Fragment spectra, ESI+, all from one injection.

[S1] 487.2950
[375.1708,999][C21H28O4P+] [319.1083,180][C17H20O4P+] [431.2331,161][C25H36O4P+ loss of C4H8]
Identity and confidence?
[M+H]+ of C29H43O4P; best candidate, uncertain: CC(C)(C)c1cc2c(c(C(C)(C)C)c1)OP(=O)(O)Oc1c(cc(C(C)(C)C)cc1C(C)(C)C)C2. Class: Organic phosphoric acids and derivatives. Retention time: 5.5 min.
Candidates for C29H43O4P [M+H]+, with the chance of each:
- CC(C)(C)c1cc2c(c(C(C)(C)C)c1)OP(=O)(O)Oc1c(cc(C(C)(C)C)cc1C(C)(C)C)C2 0.53
- CC(C)(C)c1ccc2c(C(C)(C)C)c1Cc1c(C(C)(C)C)ccc(c1C(C)(C)C)OP(=O)(O)O2 0.04
- COP1(=O)Oc2c(cc(C(C)(C)C)cc2C(C)(C)C)-c2cc(C(C)(C)C)cc(C(C)(C)C)c2O1 0.04
- CC(C)(C)c1cc2c(c(C(C)(C)C)c1)Cc1c(cc(C(C)(C)C)cc1C(C)(C)C)OP(=O)(O)O2 0.04
- something else 0.35

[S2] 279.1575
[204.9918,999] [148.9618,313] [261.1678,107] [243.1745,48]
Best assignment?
The ion is C16H23O4+. A better scan would help confirm this. Some main peaks are unassigned, so the spectrum may be mixed. Retention time: 5.8 min.

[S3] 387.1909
[331.1295,999][C18H15N6O+ loss of C4H8] [387.1920,117][C22H23N6O+ (precursor)] [175.0149,112] [275.0673,87] [231.0776,75]
Annotation?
Ion formula probably C22H23N6O+. May be an in-source fragment. Retention time: 4.6 min.

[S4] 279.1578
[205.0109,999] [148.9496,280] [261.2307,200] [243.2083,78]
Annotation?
The ion is C16H23O4+. A better scan would help confirm this. Some main peaks are unassigned, so the spectrum may be mixed. Retention time: 5.1 min.

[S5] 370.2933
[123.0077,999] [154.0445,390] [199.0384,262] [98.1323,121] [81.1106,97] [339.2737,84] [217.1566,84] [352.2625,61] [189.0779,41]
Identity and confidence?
Ion formula probably C21H40NO4+. Retention time: 6.1 min.

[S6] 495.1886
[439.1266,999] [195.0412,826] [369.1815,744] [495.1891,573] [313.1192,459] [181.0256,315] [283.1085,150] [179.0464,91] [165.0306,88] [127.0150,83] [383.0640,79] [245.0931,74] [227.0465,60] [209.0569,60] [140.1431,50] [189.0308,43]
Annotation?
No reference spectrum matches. Ranked ion formulas (unconfirmed): C21H37O9P2+ (score 0.58, explains 97%). Top candidate: [M+H]+ of C21H36O9P2. Under C21H37O9P2+: peaks explained: 439.1266 C17H29O9P2+, 383.0640 C13H21O9P2+, 369.1815 C19H30O5P+, 313.1192 C15H22O5P+, 283.1085 C14H20O4P+, 245.0931 C11H18O4P+, 227.0465 C10H12O4P+, 209.0569 C7H14O5P+, 195.0412 C6H12O5P+, 189.0308 C7H10O4P+, 181.0256 C5H10O5P+, 179.0464 C6H12O4P+, 165.0306 C5H10O4P+, 127.0150 C2H8O4P+. Losses from the precursor: C4H8 to 439.1266. Retention time: 4.5 min.

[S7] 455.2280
[331.1297,999][C18H15N6O+] [387.1920,619][C22H23N6O+ loss of C3H4N2] [437.3402,161] [279.9656,40]
What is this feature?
Likely formula C25H26N8O ([M+H]+, ion C25H27N8O+). A better scan would help confirm this. Retention time: 4.6 min.

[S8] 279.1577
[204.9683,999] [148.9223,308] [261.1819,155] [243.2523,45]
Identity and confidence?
The ion is C16H23O4+. A better scan would help confirm this. Some main peaks are unassigned, so the spectrum may be mixed. Retention time: 4.7 min.

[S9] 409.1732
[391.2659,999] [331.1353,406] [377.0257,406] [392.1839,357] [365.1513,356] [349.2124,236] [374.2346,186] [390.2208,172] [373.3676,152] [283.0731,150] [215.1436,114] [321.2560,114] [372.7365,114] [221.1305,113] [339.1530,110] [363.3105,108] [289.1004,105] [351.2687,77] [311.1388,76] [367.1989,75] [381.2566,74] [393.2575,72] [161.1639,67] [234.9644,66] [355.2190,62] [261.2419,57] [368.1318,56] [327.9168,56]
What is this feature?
Ion formula probably C23H25N2O5+. A better scan would help confirm this. Some main peaks are unassigned, so the spectrum may be mixed. Retention time: 4.8 min.

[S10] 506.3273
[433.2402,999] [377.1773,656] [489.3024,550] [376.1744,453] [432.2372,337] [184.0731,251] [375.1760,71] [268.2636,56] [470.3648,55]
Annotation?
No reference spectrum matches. Ranked ion formulas (unconfirmed): C29H48NO4S+ (score 0.52, explains 58%); C23H49NNaO9+ (score 0.45, explains 58%). Under C29H48NO4S+: peaks explained: 489.3024 C29H45O4S+, 433.2402 C25H37O4S+, 377.1773 C21H29O4S+, 268.2636 C17H34NO+. Losses from the precursor: NH3 to 489.3024. Retention time: 6.0 min.

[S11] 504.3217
[375.1710,999][C21H28O4P+] [431.2333,704][C25H36O4P+ loss of C4H11N] [487.2961,215][C29H44O4P+ loss of NH3] [319.1087,60][C17H20O4P+]
Annotation?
Ion formula probably C29H47NO4P+. Retention time: 5.2 min.
Candidates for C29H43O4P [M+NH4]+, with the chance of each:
- CC(C)(C)c1cc2c(c(C(C)(C)C)c1)OP(=O)(O)Oc1c(cc(C(C)(C)C)cc1C(C)(C)C)C2 0.47
- something else 0.53

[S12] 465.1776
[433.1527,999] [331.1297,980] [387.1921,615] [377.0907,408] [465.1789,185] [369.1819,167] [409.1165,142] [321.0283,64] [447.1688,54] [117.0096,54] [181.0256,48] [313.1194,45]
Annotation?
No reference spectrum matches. Ranked ion formulas (unconfirmed): C20H35O8P2+ (score 0.60, explains 100%). Top candidate: [M+H]+ of C20H34O8P2. Under C20H35O8P2+: peaks explained: 447.1688 C20H33O7P2+, 433.1527 C19H31O7P2+, 409.1165 C16H27O8P2+, 377.0907 C15H23O7P2+, 369.1819 C19H30O5P+, 321.0283 C11H15O7P2+, 313.1194 C15H22O5P+, 181.0256 C5H10O5P+. Losses from the precursor: CH4O to 433.1527, C4H8 to 409.1165. Retention time: 4.5 min.

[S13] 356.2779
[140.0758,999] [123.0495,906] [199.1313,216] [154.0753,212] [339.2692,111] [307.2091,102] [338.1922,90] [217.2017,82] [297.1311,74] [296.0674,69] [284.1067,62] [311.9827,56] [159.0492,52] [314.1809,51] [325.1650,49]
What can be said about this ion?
Ion formula probably C20H38NO4+. A better scan would help confirm this. Some main peaks are unassigned, so the spectrum may be mixed. Retention time: 4.8 min.

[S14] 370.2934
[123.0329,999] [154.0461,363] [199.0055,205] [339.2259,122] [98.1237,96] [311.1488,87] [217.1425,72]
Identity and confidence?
Ion formula probably C21H40NO4+. A better scan would help confirm this. Retention time: 5.2 min.

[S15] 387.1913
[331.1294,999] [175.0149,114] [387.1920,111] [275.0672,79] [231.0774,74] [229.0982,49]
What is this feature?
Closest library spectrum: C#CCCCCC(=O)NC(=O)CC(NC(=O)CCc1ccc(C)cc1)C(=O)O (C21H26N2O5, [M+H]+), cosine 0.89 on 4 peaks; too weak to name it. Ranked ion formulas (unconfirmed): C19H32O6P+ (score 0.52, explains 100%); C24H28NaO3+ (score 0.08, explains 100%). Top candidate: [M+H]+ of C19H31O6P. Under C19H32O6P+: peaks explained: 331.1294 C15H24O6P+, 275.0672 C11H16O6P+, 231.0774 C10H16O4P+, 229.0982 C11H18O3P+, 175.0149 C6H8O4P+. Losses from the precursor: C4H8 to 331.1294. Retention time: 5.0 min.

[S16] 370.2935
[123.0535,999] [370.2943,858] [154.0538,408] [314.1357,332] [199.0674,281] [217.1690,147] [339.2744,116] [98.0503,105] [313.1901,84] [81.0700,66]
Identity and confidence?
Ion formula probably C21H40NO4+. A better scan would help confirm this. Retention time: 4.7 min.

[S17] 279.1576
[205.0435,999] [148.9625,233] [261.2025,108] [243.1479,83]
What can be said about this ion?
The ion is C16H23O4+. A better scan would help confirm this. Some main peaks are unassigned, so the spectrum may be mixed. Retention time: 6.1 min.

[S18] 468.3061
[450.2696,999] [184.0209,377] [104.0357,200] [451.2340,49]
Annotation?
The ion is C22H47NO7P+. A better scan would help confirm this. Retention time: 6.3 min.

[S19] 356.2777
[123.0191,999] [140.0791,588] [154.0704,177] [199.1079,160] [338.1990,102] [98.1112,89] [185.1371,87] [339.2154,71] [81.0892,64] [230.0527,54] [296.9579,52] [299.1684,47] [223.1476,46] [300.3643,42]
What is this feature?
Ion formula probably C20H38NO4+. A better scan would help confirm this. Some main peaks are unassigned, so the spectrum may be mixed. Retention time: 5.6 min.

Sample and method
Sample origin: Homo sapiens
Instrument: LTQ Velos ETD
Sample: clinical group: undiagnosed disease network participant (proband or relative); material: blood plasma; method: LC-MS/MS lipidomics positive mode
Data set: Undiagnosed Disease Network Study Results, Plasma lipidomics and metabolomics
